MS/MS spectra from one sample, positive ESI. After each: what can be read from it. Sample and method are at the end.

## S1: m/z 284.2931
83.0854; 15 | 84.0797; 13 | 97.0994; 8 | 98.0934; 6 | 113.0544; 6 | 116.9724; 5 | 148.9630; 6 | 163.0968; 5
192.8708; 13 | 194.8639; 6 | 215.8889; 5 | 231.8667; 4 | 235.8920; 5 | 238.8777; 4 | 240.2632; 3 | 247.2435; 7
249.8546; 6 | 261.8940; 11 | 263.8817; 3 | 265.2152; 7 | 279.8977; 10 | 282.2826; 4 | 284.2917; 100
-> Best ion formula, uncertain: C18H38NO+. This scan alone may not settle the call. tR 461 s.

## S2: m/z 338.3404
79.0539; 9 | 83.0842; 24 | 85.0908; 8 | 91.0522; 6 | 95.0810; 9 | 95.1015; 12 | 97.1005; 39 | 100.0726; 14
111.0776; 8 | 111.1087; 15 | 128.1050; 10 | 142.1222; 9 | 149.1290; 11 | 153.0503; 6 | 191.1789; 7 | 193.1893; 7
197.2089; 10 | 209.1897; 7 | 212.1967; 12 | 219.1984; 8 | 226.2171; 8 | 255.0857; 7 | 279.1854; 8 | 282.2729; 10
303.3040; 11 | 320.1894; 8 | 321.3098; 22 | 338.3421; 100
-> Likely the lipid FA 22:1 amide (C22H43NO, [M+H]+). tR 466 s.

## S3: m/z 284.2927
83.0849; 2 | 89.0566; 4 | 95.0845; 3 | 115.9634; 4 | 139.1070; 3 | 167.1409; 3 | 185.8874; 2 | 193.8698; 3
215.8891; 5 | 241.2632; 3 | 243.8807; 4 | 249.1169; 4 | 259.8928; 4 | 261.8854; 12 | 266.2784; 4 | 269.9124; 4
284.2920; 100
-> Best ion formula, uncertain: C18H38NO+. This scan alone may not settle the call. tR 468 s.

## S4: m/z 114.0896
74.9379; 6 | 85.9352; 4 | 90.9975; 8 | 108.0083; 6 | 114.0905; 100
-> Best ion formula, uncertain: C6H12NO+. tR 486 s.

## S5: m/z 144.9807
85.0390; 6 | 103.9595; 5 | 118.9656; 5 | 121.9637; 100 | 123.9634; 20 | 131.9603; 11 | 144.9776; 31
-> Likely inorganic or metal-containing ion. Estimated probability 0.80. tR 518 s.

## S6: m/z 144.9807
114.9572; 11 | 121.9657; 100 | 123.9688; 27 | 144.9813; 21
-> Best ion formula, uncertain: C2H7ClO3P+. This scan alone may not settle the call. Much of the strong signal is not assigned to this ion. tR 526 s.

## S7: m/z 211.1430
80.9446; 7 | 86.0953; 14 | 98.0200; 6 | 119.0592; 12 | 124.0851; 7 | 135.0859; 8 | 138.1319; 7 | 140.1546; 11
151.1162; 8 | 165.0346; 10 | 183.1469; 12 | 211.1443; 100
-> Best ion formula, uncertain: C11H19N2O2+. tR 545 s.

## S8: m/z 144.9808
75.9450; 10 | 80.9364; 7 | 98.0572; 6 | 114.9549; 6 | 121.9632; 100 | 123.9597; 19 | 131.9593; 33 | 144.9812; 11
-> Likely inorganic or metal-containing ion. Estimated probability 0.80. tR 549 s.

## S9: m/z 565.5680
90.9764; 3 | 123.1184; 2 | 176.9817; 2 | 177.0454; 2 | 229.0762; 2 | 251.1354; 2 | 277.1478; 2 | 281.2936; 27 "C18H37N2+"
282.2808; 98 | 283.2808; 27 | 284.2803; 2 | 299.3030; 44 "C18H39N2O+" | 300.3094; 8 | 309.3222; 21 | 310.3110; 100 "C20H40NO+" | 311.3083; 10
312.3202; 4 | 327.3358; 47 "C20H43N2O+" | 328.3374; 7 | 396.1790; 2 | 399.1309; 2 | 421.8460; 2 | 449.3207; 2 | 481.0143; 2
526.4159; 2 | 547.5549; 4 | 563.3814; 2 | 565.5659; 79 "precursor"
-> [M+H]+ of C36H72N2O2; probably N-[2-(hexadecanoylamino)ethyl]octadecanamide, CCCCCCCCCCCCCCCCCC(=O)NCCNC(=O)CCCCCCCCCCCCCCC or a near isomer. This scan alone may not settle the call. Estimated probability 0.73. tR 570 s.
Possible structures for C36H72N2O2 [M+H]+ (probability): 0.73 N-[2-(hexadecanoylamino)ethyl]octadecanamide, CCCCCCCCCCCCCCCCCC(=O)NCCNC(=O)CCCCCCCCCCCCCCC | 0.27 none of these

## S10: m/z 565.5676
143.0831; 2 | 163.0015; 1 | 281.2343; 1 | 281.2964; 31 "C18H37N2+" | 282.2795; 100 "C18H36NO+" | 282.8151; 1 | 283.2804; 10 | 283.8601; 2
299.3045; 52 "C18H39N2O+" | 300.3066; 6 | 300.3474; 2 | 309.3273; 28 "C20H41N2+" | 309.9519; 1 | 309.9890; 1 | 310.3091; 99 "C20H40NO+" | 311.3126; 23
312.3160; 2 | 313.3058; 1 | 327.3367; 52 "C20H43N2O+" | 328.3386; 13 | 329.3407; 1 | 352.9894; 1 | 361.9969; 1 | 517.9351; 2
522.0823; 1 | 547.5499; 3 | 563.3685; 2 | 565.5651; 92 "precursor"
-> [M+H]+ of C36H72N2O2; probably N-[2-(hexadecanoylamino)ethyl]octadecanamide, CCCCCCCCCCCCCCCCCC(=O)NCCNC(=O)CCCCCCCCCCCCCCC or a near isomer. Likely class: Fatty Acyls. Estimated probability 0.73. tR 571 s.
Possible structures for C36H72N2O2 [M+H]+ (probability): 0.73 N-[2-(hexadecanoylamino)ethyl]octadecanamide, CCCCCCCCCCCCCCCCCC(=O)NCCNC(=O)CCCCCCCCCCCCCCC | 0.27 none of these

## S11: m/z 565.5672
158.9629; 1 | 281.2936; 27 "C18H37N2+" | 282.2790; 100 "C18H36NO+" | 283.2831; 15 | 284.2871; 3 | 299.3055; 56 "C18H39N2O+" | 299.3464; 2 | 300.3082; 14
301.3144; 1 | 309.3258; 28 "C20H41N2+" | 310.2469; 1 | 310.3101; 84 "C20H40NO+" | 311.3125; 17 | 327.3350; 57 "C20H43N2O+" | 328.3393; 11 | 329.3420; 1
547.5539; 2 | 565.5676; 99 "precursor"
-> [M+H]+ of C36H72N2O2; probably N-[2-(hexadecanoylamino)ethyl]octadecanamide, CCCCCCCCCCCCCCCCCC(=O)NCCNC(=O)CCCCCCCCCCCCCCC or a near isomer. Likely class: Fatty Acyls. Estimated probability 0.73. tR 572 s.
Possible structures for C36H72N2O2 [M+H]+ (probability): 0.73 N-[2-(hexadecanoylamino)ethyl]octadecanamide, CCCCCCCCCCCCCCCCCC(=O)NCCNC(=O)CCCCCCCCCCCCCCC | 0.27 none of these

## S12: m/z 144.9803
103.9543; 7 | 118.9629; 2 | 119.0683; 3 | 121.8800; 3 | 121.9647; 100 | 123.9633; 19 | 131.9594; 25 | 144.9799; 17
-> Likely inorganic or metal-containing ion. Estimated probability 0.80. tR 576 s.

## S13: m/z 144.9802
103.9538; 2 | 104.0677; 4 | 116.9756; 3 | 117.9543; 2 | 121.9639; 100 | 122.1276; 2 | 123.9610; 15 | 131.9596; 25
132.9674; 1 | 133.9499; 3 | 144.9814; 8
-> Likely inorganic or metal-containing ion. Estimated probability 0.80. tR 577 s.

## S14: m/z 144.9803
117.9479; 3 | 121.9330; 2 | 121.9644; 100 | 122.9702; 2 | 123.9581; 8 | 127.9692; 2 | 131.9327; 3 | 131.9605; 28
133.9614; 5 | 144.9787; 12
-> Likely inorganic or metal-containing ion. Estimated probability 0.80. tR 578 s.

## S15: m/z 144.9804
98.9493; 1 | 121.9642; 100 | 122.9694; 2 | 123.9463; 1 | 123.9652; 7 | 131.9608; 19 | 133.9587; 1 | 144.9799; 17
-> Best ion formula, uncertain: C2H7ClO3P+. This scan alone may not settle the call. Much of the strong signal is not assigned to this ion. tR 578 s.

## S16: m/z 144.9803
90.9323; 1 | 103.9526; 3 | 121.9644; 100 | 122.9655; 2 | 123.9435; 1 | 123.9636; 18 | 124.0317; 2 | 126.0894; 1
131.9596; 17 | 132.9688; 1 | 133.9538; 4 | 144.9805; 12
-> Likely inorganic or metal-containing ion. Estimated probability 0.80. tR 579 s.

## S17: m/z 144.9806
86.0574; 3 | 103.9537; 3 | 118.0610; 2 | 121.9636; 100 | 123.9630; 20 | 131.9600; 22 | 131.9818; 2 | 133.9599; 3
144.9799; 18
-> Likely inorganic or metal-containing ion. Estimated probability 0.80. tR 580 s.

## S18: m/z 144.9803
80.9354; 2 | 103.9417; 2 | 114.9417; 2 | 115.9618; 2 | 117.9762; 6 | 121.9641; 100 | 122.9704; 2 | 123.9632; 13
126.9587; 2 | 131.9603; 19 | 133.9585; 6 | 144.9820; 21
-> Likely inorganic or metal-containing ion. Estimated probability 0.80. tR 581 s.

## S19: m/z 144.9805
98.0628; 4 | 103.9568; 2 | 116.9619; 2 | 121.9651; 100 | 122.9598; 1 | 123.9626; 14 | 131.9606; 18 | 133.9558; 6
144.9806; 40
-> Likely inorganic or metal-containing ion. Estimated probability 0.80. tR 583 s.

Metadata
Organism listed for the study: Homo sapiens
Mass spectrometer: maXis
This injection: setting: anaerobic; extract: SPE, 100% methanol elution; method: C18 reverse phase, positive ESI, maXis Impact HD; medium: reinforced clostridial medium; material: culture supernatant; strain: Propionibacterium acnes HL050PA3
Project: HMP cultures full set
